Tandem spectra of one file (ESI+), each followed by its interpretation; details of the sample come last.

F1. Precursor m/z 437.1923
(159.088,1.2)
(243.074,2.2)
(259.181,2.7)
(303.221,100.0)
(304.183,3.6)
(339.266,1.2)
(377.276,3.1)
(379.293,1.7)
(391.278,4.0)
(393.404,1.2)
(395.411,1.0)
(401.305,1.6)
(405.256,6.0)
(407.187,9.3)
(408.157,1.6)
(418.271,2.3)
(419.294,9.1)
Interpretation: Tentative composition C24H30NaO6+. Another ion of the same compound would help confirm this. Some main peaks are unassigned, so the spectrum may be mixed. Elutes at 688 s.

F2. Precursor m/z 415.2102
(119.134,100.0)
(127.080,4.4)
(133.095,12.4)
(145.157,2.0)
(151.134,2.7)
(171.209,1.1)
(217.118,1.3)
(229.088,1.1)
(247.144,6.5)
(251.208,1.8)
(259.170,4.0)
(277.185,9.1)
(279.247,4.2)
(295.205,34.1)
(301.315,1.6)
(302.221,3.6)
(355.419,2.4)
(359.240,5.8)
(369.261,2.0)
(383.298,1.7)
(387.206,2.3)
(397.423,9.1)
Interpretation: Tentative composition C24H31O6+. This scan alone may not settle the call. Some main peaks are unassigned, so the spectrum may be mixed. Elutes at 688 s.

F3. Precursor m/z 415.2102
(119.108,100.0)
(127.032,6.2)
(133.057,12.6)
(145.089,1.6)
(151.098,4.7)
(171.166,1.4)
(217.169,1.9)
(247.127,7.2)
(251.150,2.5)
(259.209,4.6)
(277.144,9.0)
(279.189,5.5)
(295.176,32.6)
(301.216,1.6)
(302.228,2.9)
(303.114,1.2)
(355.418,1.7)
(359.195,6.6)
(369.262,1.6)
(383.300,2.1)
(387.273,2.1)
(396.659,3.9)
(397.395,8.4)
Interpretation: Tentative composition C24H31O6+. This scan alone may not settle the call. Some main peaks are unassigned, so the spectrum may be mixed. Elutes at 689 s.

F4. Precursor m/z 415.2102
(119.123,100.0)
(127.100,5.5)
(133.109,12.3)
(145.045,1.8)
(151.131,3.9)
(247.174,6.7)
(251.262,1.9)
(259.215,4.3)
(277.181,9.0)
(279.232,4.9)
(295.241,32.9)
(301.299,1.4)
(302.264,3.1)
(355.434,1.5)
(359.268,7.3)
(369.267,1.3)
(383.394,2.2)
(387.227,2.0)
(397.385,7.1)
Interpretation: Tentative composition C24H31O6+. This scan alone may not settle the call. Some main peaks are unassigned, so the spectrum may be mixed. Elutes at 690 s.

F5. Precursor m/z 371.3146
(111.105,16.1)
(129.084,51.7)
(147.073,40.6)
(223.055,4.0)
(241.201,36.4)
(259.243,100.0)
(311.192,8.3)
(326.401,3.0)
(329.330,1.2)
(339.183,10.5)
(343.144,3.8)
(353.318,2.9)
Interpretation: Tentative composition C22H43O4+. This scan alone may not settle the call. Some main peaks are unassigned, so the spectrum may be mixed. Elutes at 690 s.

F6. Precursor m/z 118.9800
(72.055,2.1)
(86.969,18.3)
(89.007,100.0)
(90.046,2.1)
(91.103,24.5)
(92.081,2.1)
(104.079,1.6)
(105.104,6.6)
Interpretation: Reads as inorganic or metal-containing ion. This scan alone may not settle the call. (p = 0.78). Elutes at 690 s.

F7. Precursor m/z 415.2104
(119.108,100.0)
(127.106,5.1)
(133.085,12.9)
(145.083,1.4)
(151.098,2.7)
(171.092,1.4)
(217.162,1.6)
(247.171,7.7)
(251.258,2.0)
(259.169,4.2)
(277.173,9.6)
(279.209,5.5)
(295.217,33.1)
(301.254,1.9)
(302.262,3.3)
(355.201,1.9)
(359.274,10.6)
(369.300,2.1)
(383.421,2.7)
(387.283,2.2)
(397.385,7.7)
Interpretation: Tentative composition C24H31O6+. This scan alone may not settle the call. (p = 0.78). Elutes at 691 s.
Assigned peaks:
279.209 = C21H27+
259.169 = C17H23O2+
247.171 = C16H23O2+
119.108 = C6H15O2+

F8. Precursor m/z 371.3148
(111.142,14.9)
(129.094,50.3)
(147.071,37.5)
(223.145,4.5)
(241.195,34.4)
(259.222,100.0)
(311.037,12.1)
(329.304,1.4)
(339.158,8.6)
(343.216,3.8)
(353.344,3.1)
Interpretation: Tentative composition C22H43O4+. This scan alone may not settle the call. Some main peaks are unassigned, so the spectrum may be mixed. Elutes at 691 s.

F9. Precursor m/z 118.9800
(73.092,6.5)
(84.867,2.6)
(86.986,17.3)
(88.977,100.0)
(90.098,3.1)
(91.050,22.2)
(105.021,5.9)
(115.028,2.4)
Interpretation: Reads as inorganic or metal-containing ion. This scan alone may not settle the call. (p = 0.78). Elutes at 692 s.

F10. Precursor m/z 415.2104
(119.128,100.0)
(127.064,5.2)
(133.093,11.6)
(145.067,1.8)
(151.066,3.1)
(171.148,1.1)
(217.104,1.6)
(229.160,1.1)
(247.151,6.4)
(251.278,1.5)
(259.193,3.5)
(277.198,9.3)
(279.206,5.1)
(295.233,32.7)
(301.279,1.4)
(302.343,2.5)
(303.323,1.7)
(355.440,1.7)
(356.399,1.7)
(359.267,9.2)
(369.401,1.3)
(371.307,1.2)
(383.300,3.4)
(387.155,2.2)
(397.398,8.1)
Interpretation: Tentative composition C24H31O6+. This scan alone may not settle the call. Some main peaks are unassigned, so the spectrum may be mixed. Elutes at 693 s.

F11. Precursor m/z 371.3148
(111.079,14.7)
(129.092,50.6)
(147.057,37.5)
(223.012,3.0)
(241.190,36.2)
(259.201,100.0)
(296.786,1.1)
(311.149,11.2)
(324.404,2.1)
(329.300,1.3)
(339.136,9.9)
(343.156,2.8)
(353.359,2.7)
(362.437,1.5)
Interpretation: Tentative composition C22H43O4+. This scan alone may not settle the call. Some main peaks are unassigned, so the spectrum may be mixed. Elutes at 693 s.

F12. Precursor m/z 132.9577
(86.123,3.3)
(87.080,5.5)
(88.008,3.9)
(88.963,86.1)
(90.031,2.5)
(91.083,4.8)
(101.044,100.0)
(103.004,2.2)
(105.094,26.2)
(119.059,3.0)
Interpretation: Reads as inorganic or metal-containing ion. This scan alone may not settle the call. (p = 0.73). Elutes at 693 s.

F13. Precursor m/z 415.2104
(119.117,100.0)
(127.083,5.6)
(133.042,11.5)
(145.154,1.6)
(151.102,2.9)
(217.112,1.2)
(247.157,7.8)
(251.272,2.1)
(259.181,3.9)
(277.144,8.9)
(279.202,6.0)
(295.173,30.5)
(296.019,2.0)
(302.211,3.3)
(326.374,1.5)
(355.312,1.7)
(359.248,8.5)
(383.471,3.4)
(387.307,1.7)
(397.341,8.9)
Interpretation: Tentative composition C24H31O6+. This scan alone may not settle the call. Some main peaks are unassigned, so the spectrum may be mixed. Elutes at 694 s.

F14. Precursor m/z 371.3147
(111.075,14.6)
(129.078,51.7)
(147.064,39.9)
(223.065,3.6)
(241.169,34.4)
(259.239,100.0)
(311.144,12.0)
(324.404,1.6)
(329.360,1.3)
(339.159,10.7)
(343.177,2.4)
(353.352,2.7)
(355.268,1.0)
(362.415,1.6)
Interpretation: Tentative composition C22H43O4+. This scan alone may not settle the call. Some main peaks are unassigned, so the spectrum may be mixed. Elutes at 694 s.

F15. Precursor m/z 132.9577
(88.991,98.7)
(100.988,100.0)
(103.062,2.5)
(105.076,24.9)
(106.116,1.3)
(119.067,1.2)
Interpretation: Reads as inorganic or metal-containing ion. This scan alone may not settle the call. (p = 0.69). Elutes at 694 s.

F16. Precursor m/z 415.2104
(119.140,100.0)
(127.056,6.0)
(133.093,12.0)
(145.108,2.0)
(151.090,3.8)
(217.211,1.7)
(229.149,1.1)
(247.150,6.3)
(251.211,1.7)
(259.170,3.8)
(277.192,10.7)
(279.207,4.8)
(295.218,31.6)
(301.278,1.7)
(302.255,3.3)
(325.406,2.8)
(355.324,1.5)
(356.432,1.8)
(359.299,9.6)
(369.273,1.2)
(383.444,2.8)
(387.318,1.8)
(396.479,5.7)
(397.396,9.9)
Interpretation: Tentative composition C24H31O6+. This scan alone may not settle the call. Some main peaks are unassigned, so the spectrum may be mixed. Elutes at 695 s.

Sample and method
Species: Homo sapiens
Instrument: LTQ Orbitrap Velos (Thermo Scientific)
Material: maternal plasma
Study: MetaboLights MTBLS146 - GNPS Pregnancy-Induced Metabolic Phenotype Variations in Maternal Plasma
Tags: Homo sapiens
Accession: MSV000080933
